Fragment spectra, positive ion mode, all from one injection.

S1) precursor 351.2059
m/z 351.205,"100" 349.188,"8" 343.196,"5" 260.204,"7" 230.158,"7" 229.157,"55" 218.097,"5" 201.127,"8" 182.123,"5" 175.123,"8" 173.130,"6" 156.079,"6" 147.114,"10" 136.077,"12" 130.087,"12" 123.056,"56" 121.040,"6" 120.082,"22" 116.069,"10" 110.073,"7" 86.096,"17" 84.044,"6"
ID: C17H27N4O4+; most likely C17H26N4O4 as [M+H]+. No structure assigned. This scan alone may not settle the call. Confidence 0.72. Retention time: 2.3 min.
Fragment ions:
- 86.096: C5H12N+
- 110.073: C5H8N3+
- 120.082: C8H10N+
- 121.040: C6H5N2O+
- 123.056: C6H7N2O+
- 130.087: C6H12NO2+
- 136.077: C8H10NO+
- 147.114: C6H15N2O2+
- 173.130: C8H17N2O2+
- 175.123: C11H15N2+
- 218.097: C16H12N+
- 229.157: C11H21N2O3+
- 351.205: C17H27N4O4+ precursor

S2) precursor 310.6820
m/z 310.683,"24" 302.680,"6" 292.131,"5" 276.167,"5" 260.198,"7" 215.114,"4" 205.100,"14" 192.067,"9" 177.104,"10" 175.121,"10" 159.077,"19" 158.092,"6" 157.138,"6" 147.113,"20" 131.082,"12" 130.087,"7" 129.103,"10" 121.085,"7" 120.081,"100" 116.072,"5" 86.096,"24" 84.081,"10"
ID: By mass alone: 86.096 C5H12N+, 84.081 C5H10N+. No confident formula. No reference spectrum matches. Retention time: 2.4 min.

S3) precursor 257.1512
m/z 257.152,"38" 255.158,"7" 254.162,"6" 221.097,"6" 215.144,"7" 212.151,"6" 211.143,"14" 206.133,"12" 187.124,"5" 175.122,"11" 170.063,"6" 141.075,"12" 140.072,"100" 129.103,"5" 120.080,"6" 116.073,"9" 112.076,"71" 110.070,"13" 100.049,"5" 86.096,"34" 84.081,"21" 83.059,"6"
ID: Ion formula probably C12H21N2O4+. Confidence 0.83. Retention time: 2.4 min.
Fragment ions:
- 84.081: C5H10N+
- 86.096: C5H12N+
- 112.076: C6H10NO+
- 120.080: C8H10N+
- 129.103: C6H13N2O+
- 140.072: C7H10NO2+
- 175.122: C11H15N2+ (loss of CH6O4)
- 257.152: C12H21N2O4+ precursor

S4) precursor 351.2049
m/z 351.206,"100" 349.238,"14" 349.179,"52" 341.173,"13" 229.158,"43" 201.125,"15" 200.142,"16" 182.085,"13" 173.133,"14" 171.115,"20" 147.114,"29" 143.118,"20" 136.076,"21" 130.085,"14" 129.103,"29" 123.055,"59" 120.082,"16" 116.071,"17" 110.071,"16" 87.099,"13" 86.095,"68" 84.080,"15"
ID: C17H27N4O4+; most likely C17H26N4O4 as [M+H]+. No structure assigned. This scan alone may not settle the call. Confidence 0.73. Retention time: 2.4 min.
Fragment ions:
- 84.080: C5H10N+
- 86.095: C5H12N+
- 110.071: C5H8N3+
- 116.071: C5H10NO2+
- 120.082: C8H10N+
- 123.055: C6H7N2O+
- 129.103: C6H13N2O+
- 136.076: C8H10NO+
- 143.118: C7H15N2O+
- 147.114: C6H15N2O2+
- 171.115: C8H15N2O2+
- 173.133: C13H17+
- 201.125: C9H17N2O3+
- 351.206: C17H27N4O4+ precursor

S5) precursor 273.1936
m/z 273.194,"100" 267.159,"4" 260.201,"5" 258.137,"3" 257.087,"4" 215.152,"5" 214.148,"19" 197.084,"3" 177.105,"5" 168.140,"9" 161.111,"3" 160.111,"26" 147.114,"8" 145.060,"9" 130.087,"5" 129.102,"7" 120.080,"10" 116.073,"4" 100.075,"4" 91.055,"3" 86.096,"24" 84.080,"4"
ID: C12H25N4O3+; most likely C12H24N4O3 as [M+H]+. No structure assigned. This scan alone may not settle the call. Confidence 0.93. Retention time: 2.4 min.
Ranked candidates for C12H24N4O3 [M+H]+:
- CCC(C)C(NC(=O)CCCCNC(=N)N)C(=O)O (in silico) (0.11)
- CC(C)CC(NC(=O)CCCCNC(=N)N)C(=O)O (in silico) (0.07)
- something else (0.82)
Fragment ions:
- 84.080: C5H10N+
- 86.096: C5H12N+
- 91.055: C7H7+
- 116.073: C5H10NO2+
- 120.080: C8H10N+
- 129.102: C6H13N2O+
- 130.087: C6H12NO2+
- 145.060: C5H9N2O3+
- 147.114: C6H15N2O2+
- 168.140: C10H18NO+
- 273.194: C12H25N4O3+ precursor

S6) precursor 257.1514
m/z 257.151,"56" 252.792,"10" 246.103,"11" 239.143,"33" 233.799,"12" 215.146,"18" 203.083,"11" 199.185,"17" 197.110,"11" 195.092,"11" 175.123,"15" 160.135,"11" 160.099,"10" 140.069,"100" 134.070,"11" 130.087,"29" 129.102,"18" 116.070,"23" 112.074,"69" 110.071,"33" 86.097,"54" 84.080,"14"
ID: The ion is C12H21N2O4+. This scan alone may not settle the call. Retention time: 2.4 min.

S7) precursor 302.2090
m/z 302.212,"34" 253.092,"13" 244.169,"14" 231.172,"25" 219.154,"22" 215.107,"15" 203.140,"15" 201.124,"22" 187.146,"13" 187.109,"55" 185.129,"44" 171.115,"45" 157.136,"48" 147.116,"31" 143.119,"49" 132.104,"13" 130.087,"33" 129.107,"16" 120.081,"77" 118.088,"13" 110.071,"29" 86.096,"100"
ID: C14H28N3O4+; most likely C14H27N3O4 as [M+H]+. No structure assigned. This scan alone may not settle the call. Confidence 0.88. Retention time: 2.4 min.
Fragment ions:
- 86.096: C5H12N+
- 110.071: C5H8N3+
- 118.088: C5H12NO2+
- 120.081: C8H10N+
- 130.087: C6H12NO2+
- 132.104: C6H14NO2+
- 143.119: C7H15N2O+
- 147.116: C11H15+
- 171.115: C8H15N2O2+
- 185.129: C9H17N2O2+
- 187.109: C8H15N2O3+
- 187.146: C9H19N2O2+
- 201.124: C9H17N2O3+
- 203.140: C9H19N2O3+ (loss of C5H9NO)
- 231.172: C11H23N2O3+ (loss of C3H5NO)
- 244.169: C11H22N3O3+ (loss of C3H6O)
- 302.212: C14H28N3O4+ precursor

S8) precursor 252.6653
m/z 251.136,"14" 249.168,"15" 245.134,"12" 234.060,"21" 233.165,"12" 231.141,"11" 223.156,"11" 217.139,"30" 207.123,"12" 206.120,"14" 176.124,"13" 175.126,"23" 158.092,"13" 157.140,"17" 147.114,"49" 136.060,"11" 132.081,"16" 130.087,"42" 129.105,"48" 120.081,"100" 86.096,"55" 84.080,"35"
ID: No confident formula. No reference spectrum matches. Retention time: 2.4 min.

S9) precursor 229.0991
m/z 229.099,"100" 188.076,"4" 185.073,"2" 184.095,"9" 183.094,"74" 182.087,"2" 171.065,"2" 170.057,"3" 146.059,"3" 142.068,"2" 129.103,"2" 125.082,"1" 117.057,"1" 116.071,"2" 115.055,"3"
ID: Ion formula probably C13H13N2O2+. Confidence 0.76. Retention time: 2.4 min.
Ranked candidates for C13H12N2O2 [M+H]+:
- CC1=NC(C(=O)O)Cc2c1[nH]c1ccccc21 (0.32)
- something else (0.68)
Fragment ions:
- 115.055: C9H7+
- 146.059: C9H8NO+ (loss of C4H5NO)
- 183.094: C12H11N2+ (loss of CH2O2)
- 229.099: C13H13N2O2+ precursor

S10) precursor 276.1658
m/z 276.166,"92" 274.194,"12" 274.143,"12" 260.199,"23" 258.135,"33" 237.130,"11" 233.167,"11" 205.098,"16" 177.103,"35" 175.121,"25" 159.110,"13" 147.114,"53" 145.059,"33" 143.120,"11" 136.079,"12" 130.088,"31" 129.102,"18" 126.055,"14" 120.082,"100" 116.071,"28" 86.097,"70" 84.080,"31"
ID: By mass alone: 143.120 C7H15N2O+, 116.071 C5H10NO2+, 86.097 C5H12N+, 84.080 C5H10N+. No confident formula. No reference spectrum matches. Retention time: 2.4 min.

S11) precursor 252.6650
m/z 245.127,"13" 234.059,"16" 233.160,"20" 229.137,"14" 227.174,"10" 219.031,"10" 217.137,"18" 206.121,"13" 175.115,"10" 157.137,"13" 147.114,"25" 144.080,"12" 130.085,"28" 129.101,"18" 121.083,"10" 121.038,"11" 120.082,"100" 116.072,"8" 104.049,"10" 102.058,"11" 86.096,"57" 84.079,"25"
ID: No confident formula. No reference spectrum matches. Retention time: 2.4 min.

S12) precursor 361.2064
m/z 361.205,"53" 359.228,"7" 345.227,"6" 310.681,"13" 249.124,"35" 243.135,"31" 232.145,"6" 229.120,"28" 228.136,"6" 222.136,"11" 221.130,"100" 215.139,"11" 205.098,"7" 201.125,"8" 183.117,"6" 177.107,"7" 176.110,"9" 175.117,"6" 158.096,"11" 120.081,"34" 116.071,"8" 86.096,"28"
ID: By mass alone: 116.071 C5H10NO2+, 86.096 C5H12N+. No confident formula. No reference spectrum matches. Retention time: 2.5 min.

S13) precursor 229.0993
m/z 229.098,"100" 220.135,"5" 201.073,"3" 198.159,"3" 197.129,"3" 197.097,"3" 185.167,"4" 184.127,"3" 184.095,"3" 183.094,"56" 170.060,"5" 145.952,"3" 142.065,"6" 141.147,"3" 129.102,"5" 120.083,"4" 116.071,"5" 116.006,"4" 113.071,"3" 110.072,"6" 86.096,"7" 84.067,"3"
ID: Tentatively CC1=NC(C(=O)O)Cc2c1[nH]c1ccccc21 (C13H12N2O2, [M+H]+). This scan alone may not settle the call. Confidence 0.56. Retention time: 2.5 min.
Ranked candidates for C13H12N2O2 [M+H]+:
- CC1=NC(C(=O)O)Cc2c1[nH]c1ccccc21 (0.56)
- something else (0.44)
Fragment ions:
- 113.071: C5H9N2O+
- 120.083: C8H10N+
- 142.065: C10H8N+ (loss of C3H5NO2)
- 170.060: C11H8NO+ (loss of C2H5NO)
- 183.094: C12H11N2+ (loss of CH2O2)
- 229.098: C13H13N2O2+ precursor

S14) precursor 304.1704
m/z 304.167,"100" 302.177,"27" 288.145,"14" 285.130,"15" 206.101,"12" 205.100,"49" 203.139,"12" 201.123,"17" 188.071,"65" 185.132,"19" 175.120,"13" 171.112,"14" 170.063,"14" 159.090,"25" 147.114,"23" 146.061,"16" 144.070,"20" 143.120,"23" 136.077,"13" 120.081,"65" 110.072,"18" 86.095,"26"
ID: [M+H]+ of C16H21N3O3; a weak lead is Val-trp, CC(C)C(N)C(=O)NC(Cc1c[nH]c2ccccc12)C(=O)O or something close to it. This scan alone may not settle the call. Confidence 0.66. Retention time: 2.5 min.
Ranked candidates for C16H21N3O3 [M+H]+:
- Val-trp, CC(C)C(N)C(=O)NC(Cc1c[nH]c2ccccc12)C(=O)O (0.28)
- 2-(2-aminopentanoylamino)-3-(1H-indol-3-yl)propanoic acid, CCCC(N)C(=O)NC(Cc1c[nH]c2ccccc12)C(=O)O (0.18)
- tryptophylvaline, CC(C)C(NC(=O)C(N)Cc1c[nH]c2ccccc12)C(=O)O (0.04)
- something else (0.50)
Fragment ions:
- 86.095: C5H12N+
- 110.072: C5H8N3+
- 120.081: C8H10N+
- 136.077: C8H10NO+
- 143.120: C7H15N2O+
- 146.061: C9H8NO+
- 147.114: C6H15N2O2+
- 170.063: C11H8NO+
- 185.132: C14H17+
- 188.071: C11H10NO2+
- 201.123: C9H17N2O3+
- 205.100: C11H13N2O2+ (loss of C5H9NO)
- 304.167: C16H22N3O3+ precursor

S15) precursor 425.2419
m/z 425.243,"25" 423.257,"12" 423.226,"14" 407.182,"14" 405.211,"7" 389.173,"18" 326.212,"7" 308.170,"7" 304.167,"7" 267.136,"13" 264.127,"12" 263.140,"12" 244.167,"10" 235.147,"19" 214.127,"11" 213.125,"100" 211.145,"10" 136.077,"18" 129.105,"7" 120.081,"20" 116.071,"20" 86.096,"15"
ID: Ion formula probably C20H33N4O6+. Confidence 0.76. Retention time: 2.5 min.
Fragment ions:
- 86.096: C5H12N+
- 116.071: C5H10NO2+
- 120.081: C8H10N+
- 129.105: C6H13N2O+
- 136.077: C8H10NO+
- 211.145: C11H19N2O2+
- 213.125: C10H17N2O3+
- 244.167: C11H22N3O3+
- 267.136: C13H19N2O4+
- 304.167: C16H22N3O3+
- 425.243: C20H33N4O6+ precursor

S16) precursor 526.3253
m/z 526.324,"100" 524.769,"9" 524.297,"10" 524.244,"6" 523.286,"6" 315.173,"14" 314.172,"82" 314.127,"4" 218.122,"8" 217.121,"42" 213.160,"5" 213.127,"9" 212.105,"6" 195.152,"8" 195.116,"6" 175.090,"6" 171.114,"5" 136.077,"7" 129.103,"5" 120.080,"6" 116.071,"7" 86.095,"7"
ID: C25H44N5O7+; most likely C25H43N5O7 as [M+H]+. No structure assigned. This scan alone may not settle the call. Confidence 0.92. Retention time: 2.5 min.
Ranked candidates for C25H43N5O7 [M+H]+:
- CCC(C)C(NC(=O)C(N)C(C)C)C(=O)N1CCCC1C(=O)N1CCCC1C(=O)NC(C(=O)O)C(C)O (in silico) (0.09)
- CC(C)CC(NC(=O)C(N)C(C)C)C(=O)N1CCCC1C(=O)N1CCCC1C(=O)NC(C(=O)O)C(C)O (in silico) (0.06)
- something else (0.85)
Fragment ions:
- 86.095: C5H12N+
- 116.071: C5H10NO2+
- 120.080: C8H10N+
- 129.103: C6H13N2O+
- 136.077: C8H10NO+
- 171.114: C8H15N2O2+
- 195.152: C11H19N2O+
- 212.105: C9H14N3O3+
- 213.160: C11H21N2O2+
- 217.121: C9H17N2O4+
- 314.127: C14H20NO7+
- 526.324: C25H44N5O7+ precursor

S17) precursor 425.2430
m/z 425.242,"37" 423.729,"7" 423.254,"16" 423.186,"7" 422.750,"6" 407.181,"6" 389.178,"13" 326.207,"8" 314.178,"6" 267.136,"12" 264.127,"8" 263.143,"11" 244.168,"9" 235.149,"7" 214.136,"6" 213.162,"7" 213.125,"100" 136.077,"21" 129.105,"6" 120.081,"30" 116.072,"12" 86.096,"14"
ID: Ion formula probably C20H33N4O6+. Confidence 0.76. Retention time: 2.5 min.
Fragment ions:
- 86.096: C5H12N+
- 116.072: C5H10NO2+
- 120.081: C8H10N+
- 129.105: C6H13N2O+
- 136.077: C8H10NO+
- 213.125: C10H17N2O3+
- 214.136: C13H16N3+
- 235.149: C18H19+
- 267.136: C13H19N2O4+
- 314.178: C19H24NO3+
- 326.207: C16H28N3O4+ (loss of C4H5NO2)
- 425.242: C20H33N4O6+ precursor

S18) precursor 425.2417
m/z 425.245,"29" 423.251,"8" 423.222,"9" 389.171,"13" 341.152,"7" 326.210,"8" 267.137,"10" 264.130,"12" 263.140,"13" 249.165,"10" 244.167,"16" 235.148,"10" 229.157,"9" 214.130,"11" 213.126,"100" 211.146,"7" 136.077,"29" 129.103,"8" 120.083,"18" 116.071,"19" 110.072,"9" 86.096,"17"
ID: Ion formula probably C20H33N4O6+. Confidence 0.76. Retention time: 2.5 min.
Fragment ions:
- 86.096: C5H12N+
- 110.072: C5H8N3+
- 116.071: C5H10NO2+
- 120.083: C8H10N+
- 129.103: C6H13N2O+
- 136.077: C8H10NO+
- 211.146: C11H19N2O2+
- 229.157: C11H21N2O3+
- 244.167: C11H22N3O3+
- 263.140: C14H19N2O3+
- 326.210: C16H28N3O4+ (loss of C4H5NO2)
- 425.245: C20H33N4O6+ precursor

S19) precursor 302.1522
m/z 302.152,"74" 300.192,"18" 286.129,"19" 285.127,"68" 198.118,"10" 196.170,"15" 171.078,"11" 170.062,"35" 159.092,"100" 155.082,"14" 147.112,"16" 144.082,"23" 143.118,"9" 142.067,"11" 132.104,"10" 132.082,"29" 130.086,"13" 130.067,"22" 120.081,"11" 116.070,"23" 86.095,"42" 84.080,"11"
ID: [M+H]+ of C16H19N3O3; a weak lead is trp-pro, NC(Cc1c[nH]c2ccccc12)C(=O)N1CCCC1C(=O)O or something close to it. Likely class: Carboxylic acids and derivatives. Confidence 0.59. Retention time: 2.6 min.
Ranked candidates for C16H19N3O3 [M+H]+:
- trp-pro, NC(Cc1c[nH]c2ccccc12)C(=O)N1CCCC1C(=O)O (0.32)
- something else (0.68)
Fragment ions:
- 84.080: C5H10N+
- 86.095: C5H12N+
- 116.070: C5H10NO2+
- 120.081: C8H10N+
- 130.067: C9H8N+
- 130.086: C6H12NO2+
- 132.082: C9H10N+
- 132.104: C6H14NO2+
- 142.067: C10H8N+
- 143.118: C7H15N2O+
- 144.082: C10H10N+
- 147.112: C6H15N2O2+
- 155.082: C7H11N2O2+
- 159.092: C10H11N2+
- 170.062: C11H8NO+
- 171.078: C7H11N2O3+
- 285.127: C16H17N2O3+ (loss of NH3)
- 302.152: C16H20N3O3+ precursor

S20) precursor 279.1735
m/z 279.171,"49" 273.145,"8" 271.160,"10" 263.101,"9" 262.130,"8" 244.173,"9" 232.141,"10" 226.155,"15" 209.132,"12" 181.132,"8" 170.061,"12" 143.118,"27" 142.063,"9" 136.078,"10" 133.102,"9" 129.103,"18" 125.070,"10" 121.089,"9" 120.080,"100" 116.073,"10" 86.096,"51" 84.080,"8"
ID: Ion formula probably C15H23N2O3+. Confidence 0.59. Retention time: 2.6 min.
Fragment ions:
- 84.080: C5H10N+
- 86.096: C5H12N+
- 116.073: C5H10NO2+
- 120.080: C8H10N+
- 125.070: C6H9N2O+
- 129.103: C6H13N2O+
- 133.102: C10H13+
- 136.078: C8H10NO+
- 143.118: C7H15N2O+
- 181.132: C10H17N2O+ (loss of C5H6O2)
- 209.132: C11H17N2O2+ (loss of C4H6O)
- 279.171: C15H23N2O3+ precursor

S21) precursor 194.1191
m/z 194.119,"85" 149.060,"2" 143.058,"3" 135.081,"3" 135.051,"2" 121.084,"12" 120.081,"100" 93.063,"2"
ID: C11H16NO2+; most likely C11H15NO2 as [M+H]+. No structure assigned. This scan alone may not settle the call. Confidence 0.86. Retention time: 2.6 min.
Fragment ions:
- 120.081: C8H10N+ (loss of C3H6O2)
- 194.119: C11H16NO2+ precursor

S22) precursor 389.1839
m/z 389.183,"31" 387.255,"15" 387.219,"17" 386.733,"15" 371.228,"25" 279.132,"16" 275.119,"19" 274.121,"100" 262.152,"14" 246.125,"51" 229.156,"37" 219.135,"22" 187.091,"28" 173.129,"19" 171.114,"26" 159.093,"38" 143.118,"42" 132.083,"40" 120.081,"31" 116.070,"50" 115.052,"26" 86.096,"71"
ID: C19H25N4O5+; most likely C19H24N4O5 as [M+H]+. No structure assigned. This scan alone may not settle the call. Confidence 0.71. Retention time: 2.6 min.
Ranked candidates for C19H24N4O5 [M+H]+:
- NC(CO)C(=O)NC(Cc1c[nH]c2ccccc12)C(=O)N1CCCC1C(=O)O (0.25)
- NC(Cc1c[nH]c2ccccc12)C(=O)NC(CO)C(=O)N1CCCC1C(=O)O (0.03)
- something else (0.72)
Fragment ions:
- 86.096: C5H12N+
- 115.052: C4H7N2O2+
- 116.070: C5H10NO2+
- 120.081: C8H10N+
- 132.083: C9H10N+
- 143.118: C7H15N2O+
- 159.093: C10H11N2+
- 171.114: C8H15N2O2+
- 173.129: C8H17N2O2+
- 219.135: C9H19N2O4+
- 229.156: C11H21N2O3+
- 246.125: C13H16N3O2+
- 274.121: C14H16N3O3+
- 275.119: C18H15N2O+
- 389.183: C19H25N4O5+ precursor

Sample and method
Organism or sample type: Mus musculus
Acquired on: maXis
Preparation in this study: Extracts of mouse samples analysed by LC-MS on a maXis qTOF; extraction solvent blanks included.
Genotype: Rag1 knockout
Model: MUP-uPA
Project: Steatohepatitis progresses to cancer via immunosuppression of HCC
Keywords: HCC, NAFLD, NASH
